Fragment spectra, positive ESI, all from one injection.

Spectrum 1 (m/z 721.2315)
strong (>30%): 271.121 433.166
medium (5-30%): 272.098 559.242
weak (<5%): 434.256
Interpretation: Ion formula probably C34H41O17+. This scan alone may not settle the call. Much of the strong signal is not assigned to this ion. It comes off at 3108 s. Energy setting: 35.

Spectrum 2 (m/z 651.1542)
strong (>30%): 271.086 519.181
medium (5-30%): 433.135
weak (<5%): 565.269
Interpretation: Candidate ion formulas, none certain: C23H32N4O16P+ (74% of fragment height). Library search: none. It comes off at 3108 s. Energy setting: 35.

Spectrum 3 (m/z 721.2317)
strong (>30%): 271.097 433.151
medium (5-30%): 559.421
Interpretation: Ion formula probably C34H41O17+. This scan alone may not settle the call. Confidence 0.71. It comes off at 3110 s. Energy setting: 35.
Peak assignments: 271.097 C16H15O4+; 433.151 C22H25O9+

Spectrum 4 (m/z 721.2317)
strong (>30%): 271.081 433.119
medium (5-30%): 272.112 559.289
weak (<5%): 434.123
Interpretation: Ion formula probably C34H41O17+. This scan alone may not settle the call. Confidence 0.71. It comes off at 3110 s. Energy setting: 35.
Peak assignments: 271.081 C12H15O7+; 433.119 C14H25O15+

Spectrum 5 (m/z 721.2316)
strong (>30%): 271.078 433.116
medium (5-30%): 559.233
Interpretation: Ion formula probably C34H41O17+. This scan alone may not settle the call. It comes off at 3112 s. Energy setting: 35.

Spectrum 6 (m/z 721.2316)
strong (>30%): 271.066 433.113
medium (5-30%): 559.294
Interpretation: Ion formula probably C34H41O17+. This scan alone may not settle the call. Confidence 0.71. It comes off at 3112 s. Energy setting: 35.
Peak assignments: 271.066 C8H15O10+; 433.113 C21H21O10+

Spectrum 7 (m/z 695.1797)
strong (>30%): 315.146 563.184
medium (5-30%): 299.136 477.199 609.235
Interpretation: Candidate ion formulas, none certain: C21H42N2NaO18P2+ (82% of fragment height). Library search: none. It comes off at 3114 s. Energy setting: 35.

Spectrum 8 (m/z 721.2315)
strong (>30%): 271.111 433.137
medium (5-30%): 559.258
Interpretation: Ion formula probably C34H41O17+. This scan alone may not settle the call. Confidence 0.71. It comes off at 3114 s. Energy setting: 35.
Peak assignments: 271.111 C20H15O+

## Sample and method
Listed for the study as a whole: Petroselinum crispum, blank sample
MS platform: LTQ-FT (Thermo Fisher Scientific)
Sample: treatment: cultivation shelf grown, 34S labeled; cultivar: Paramount; organism: Petroselinum crispum; tissue: root
Study: LC-MS analysis of parsley
Repository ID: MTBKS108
